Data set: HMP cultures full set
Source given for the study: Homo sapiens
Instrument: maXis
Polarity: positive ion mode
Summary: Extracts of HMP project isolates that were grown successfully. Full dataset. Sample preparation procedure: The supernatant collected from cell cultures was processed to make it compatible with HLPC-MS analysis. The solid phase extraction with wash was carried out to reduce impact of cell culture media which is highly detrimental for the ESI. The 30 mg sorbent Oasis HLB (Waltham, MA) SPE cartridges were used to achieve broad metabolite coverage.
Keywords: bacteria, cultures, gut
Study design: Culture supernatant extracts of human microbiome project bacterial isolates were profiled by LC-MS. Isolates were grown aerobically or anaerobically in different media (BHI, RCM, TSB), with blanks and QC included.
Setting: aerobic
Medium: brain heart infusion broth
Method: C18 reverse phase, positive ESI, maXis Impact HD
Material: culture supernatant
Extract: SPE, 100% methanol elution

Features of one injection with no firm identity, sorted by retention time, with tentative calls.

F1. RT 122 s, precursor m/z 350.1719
85.0854 13
86.0957 20 C5H12N+
120.0819 40
123.0462 12
134.0771 12
136.0818 14
138.0911 9 C8H12NO+
143.1181 100 C7H15N2O+
147.0488 13
147.0761 10 C5H11N2O3+
157.1006 25 C12H13+
166.0867 37 C9H12NO2+
185.0926 56 C8H13N2O3+
237.1342 17 C13H19NO3+•
237.2052 12
253.1170 40 C12H17N2O4+
332.1556 17
350.1706 72 C17H24N3O5+ (precursor)
Call: Likely formula C17H23N3O5 ([M+H]+, ion C17H24N3O5+). This scan alone may not settle the call.
Candidates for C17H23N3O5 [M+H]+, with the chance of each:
Pro-Ser-Phe, O=C(O)C(Cc1ccccc1)NC(=O)C(CO)NC(=O)C1CCCN1: 13%
none of these: 87%

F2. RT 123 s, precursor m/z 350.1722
86.0955 20 C5H12N+
127.0876 10
129.1018 13 C6H13N2O+
131.0493 9 C9H7O+
136.0772 12
143.1166 16 C7H15N2O+
144.1181 9
157.0798 10
157.0993 33
158.9957 10
166.0896 11
185.0928 90 C8H13N2O3+
207.1181 14
237.1282 18
253.1174 66 C12H17N2O4+
254.1163 10 C16H16NO2+
340.1453 11
350.1717 100 C17H24N3O5+ (precursor)
Call: Likely formula C17H23N3O5 ([M+H]+, ion C17H24N3O5+). This scan alone may not settle the call.
Candidates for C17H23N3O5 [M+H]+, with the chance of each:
Pro-Ser-Phe, O=C(O)C(Cc1ccccc1)NC(=O)C(CO)NC(=O)C1CCCN1: 13%
none of these: 87%

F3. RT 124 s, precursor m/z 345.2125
84.0461 20
84.0810 50 C5H10N+
86.0977 90
110.0699 19 C5H8N3+
129.1033 31
132.1017 100 C6H14NO2+
143.1184 37 C7H15N2O+
157.0978 32 C7H13N2O2+
183.1160 16
185.0987 16
186.1247 74
189.1245 78 C11H15N3+•
214.1192 53
217.1166 70 C9H17N2O4+
227.1370 15 C11H19N2O3+
246.1427 80 C10H20N3O4+
323.1708 18
345.2126 27 C15H29N4O5+ (precursor)
Call: Likely formula C15H28N4O5 ([M+H]+, ion C15H29N4O5+). This scan alone may not settle the call.

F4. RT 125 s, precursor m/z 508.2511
83.0604 2 C4H7N2+
86.0960 3 C5H12N+
93.0451 1 C5H5N2+
110.0714 30 C5H8N3+
111.0729 2
141.0654 1
209.1026 1
227.1151 18
228.1205 1
340.2010 1 C20H26N3O2+
391.2094 9 C18H27N6O4+
392.2136 2
419.2046 14 C19H27N6O5+
420.2064 3
437.2101 2 C19H29N6O6+
462.2482 1
490.2403 3 C22H32N7O6+
508.2517 100 C22H34N7O7+ (precursor)
Call: Likely formula C22H33N7O7 ([M+H]+, ion C22H34N7O7+).
Candidates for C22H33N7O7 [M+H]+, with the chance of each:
CC(C)CC(NC(=O)CNC(=O)C1CCC(=O)N1)C(=O)NC(Cc1cnc[nH]1)C(=O)NC(C)C(=O)O (in silico): 12%
CCC(C)C(NC(=O)CNC(=O)C1CCC(=O)N1)C(=O)NC(Cc1cnc[nH]1)C(=O)NC(C)C(=O)O (in silico): 7%
none of these: 81%

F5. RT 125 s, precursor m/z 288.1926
84.0454 3
86.0970 57 C5H12N+
116.0716 16
117.0755 4
118.0853 10 C5H12NO2+
120.0821 3
129.1024 100 C6H13N2O+
130.1074 6
132.0984 11
143.1181 39 C7H15N2O+
144.1246 3
153.1537 3
157.0984 26
158.1004 3
171.1173 10
175.1053 10
231.1736 7
249.1239 3
Call: Likely formula C13H25N3O4 ([M+H]+, ion C13H26N3O4+). This scan alone may not settle the call.
Candidates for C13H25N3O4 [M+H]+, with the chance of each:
Gly-Val-Ile, CCC(C)C(NC(=O)C(NC(=O)CN)C(C)C)C(=O)O: 7%
Gly-Val-Leu, CC(C)CC(NC(=O)C(NC(=O)CN)C(C)C)C(=O)O: 5%
none of these: 88%

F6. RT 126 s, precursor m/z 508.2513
83.0609 1 C4H7N2+
86.0966 4 C5H12N+
110.0715 28 C5H8N3+
111.0740 2
141.0671 1
156.0768 1
166.0612 1
169.0963 1
209.1058 1 C14H13N2+
227.1150 16
228.1178 1
391.2093 8 C18H27N6O4+
392.2122 2
419.2038 14 C19H27N6O5+
420.2049 3
437.2115 3 C19H29N6O6+
490.2402 2 C22H32N7O6+
508.2516 100 C22H34N7O7+ (precursor)
Call: Likely formula C22H33N7O7 ([M+H]+, ion C22H34N7O7+).
Candidates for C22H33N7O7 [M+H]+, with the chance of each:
CC(C)CC(NC(=O)CNC(=O)C1CCC(=O)N1)C(=O)NC(Cc1cnc[nH]1)C(=O)NC(C)C(=O)O (in silico): 12%
CCC(C)C(NC(=O)CNC(=O)C1CCC(=O)N1)C(=O)NC(Cc1cnc[nH]1)C(=O)NC(C)C(=O)O (in silico): 7%
none of these: 81%

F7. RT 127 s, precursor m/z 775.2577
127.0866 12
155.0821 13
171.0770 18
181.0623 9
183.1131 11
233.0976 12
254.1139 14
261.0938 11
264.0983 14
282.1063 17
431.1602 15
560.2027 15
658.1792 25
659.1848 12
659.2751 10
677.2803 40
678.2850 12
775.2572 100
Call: Losses from the precursor: H3PO4 to 677.2803. No confident formula. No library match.

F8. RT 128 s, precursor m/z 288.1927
86.0967 100 C5H12N+
87.1002 5
118.0867 8 C5H12NO2+
129.1028 12 C6H13N2O+
143.1186 5 C7H15N2O+
157.0990 4
171.1135 21 C8H15N2O2+
175.1086 26 C7H15N2O3+
288.1932 7 C13H26N3O4+ (precursor)
Call: [M+H]+ of C13H25N3O4; a weak lead is Ile-Gly-Val, CCC(C)C(N)C(=O)NCC(=O)NC(C(=O)O)C(C)C or something close to it.
Candidates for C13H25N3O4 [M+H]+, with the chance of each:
Ile-Gly-Val, CCC(C)C(N)C(=O)NCC(=O)NC(C(=O)O)C(C)C: 56%
Leu-Gly-Val, CC(C)CC(N)C(=O)NCC(=O)NC(C(=O)O)C(C)C: 6%
none of these: 38%
